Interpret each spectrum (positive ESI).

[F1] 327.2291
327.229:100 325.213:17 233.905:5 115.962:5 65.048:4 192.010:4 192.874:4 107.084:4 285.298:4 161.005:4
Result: Tentative composition C20H32NaO2+. This ion alone may not settle the call. Retention 10.6 min.

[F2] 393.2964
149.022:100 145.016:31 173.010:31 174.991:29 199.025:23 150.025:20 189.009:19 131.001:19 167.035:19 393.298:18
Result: Tentative composition C22H42NaO4+. The call may need more than this one scan. Some main peaks are unassigned, so the spectrum may be mixed. Retention 11.1 min.

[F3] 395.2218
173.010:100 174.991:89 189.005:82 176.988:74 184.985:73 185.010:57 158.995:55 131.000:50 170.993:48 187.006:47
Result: Reads as metal adduct ion. This scan alone may not settle the call. Retention 11.2 min.

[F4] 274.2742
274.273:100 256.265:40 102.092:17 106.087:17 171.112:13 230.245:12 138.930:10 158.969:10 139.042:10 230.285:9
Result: Neutral losses: H2O to 256.265, CO2 to 230.285. Tentative composition C16H36NO2+. Retention 14.0 min.

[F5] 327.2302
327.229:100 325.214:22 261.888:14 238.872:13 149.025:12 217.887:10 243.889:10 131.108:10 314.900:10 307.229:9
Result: Tentative composition C20H32NaO2+. This ion alone may not settle the call. Retention 14.6 min.

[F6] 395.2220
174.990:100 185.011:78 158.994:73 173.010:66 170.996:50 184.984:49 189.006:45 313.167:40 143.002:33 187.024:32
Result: Reads as metal adduct ion. This scan alone may not settle the call. Retention 15.2 min.

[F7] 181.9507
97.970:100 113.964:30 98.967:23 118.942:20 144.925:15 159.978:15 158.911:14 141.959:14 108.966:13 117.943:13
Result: Reads as inorganic or metal-containing ion. This scan alone may not settle the call. Retention 15.9 min.

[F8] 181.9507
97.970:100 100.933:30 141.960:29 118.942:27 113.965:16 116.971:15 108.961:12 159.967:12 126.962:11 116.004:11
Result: Reads as inorganic or metal-containing ion. This scan alone may not settle the call. Retention 16.3 min.

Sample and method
Organism: Homo sapiens
Acquired on: maXis
Study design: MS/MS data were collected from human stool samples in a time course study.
Material: stool
Method: maXis instrument, MS/MS
Project: Human Stool Study from Human Stool
Tags: Human, Time Course, Stool
